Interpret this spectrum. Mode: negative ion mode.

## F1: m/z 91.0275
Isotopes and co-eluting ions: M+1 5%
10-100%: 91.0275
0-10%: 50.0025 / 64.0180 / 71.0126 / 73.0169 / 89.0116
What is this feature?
Losses from the precursor: H2O to 73.0169. It comes off at 7.8 min. Collision energy 30.

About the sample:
Species: Mus musculus
Acquired on: Thermo Q Exactive HF-X Orbitrap
Study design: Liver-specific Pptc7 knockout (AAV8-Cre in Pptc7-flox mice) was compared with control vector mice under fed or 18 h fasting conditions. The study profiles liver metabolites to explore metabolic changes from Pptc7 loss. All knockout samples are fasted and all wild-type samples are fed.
Material: Liver
Genotype: wild type
Extract: acetonitrile/methanol/water 4/4/2
Treatment: fed (control)
Method: HILIC negative mode
Project: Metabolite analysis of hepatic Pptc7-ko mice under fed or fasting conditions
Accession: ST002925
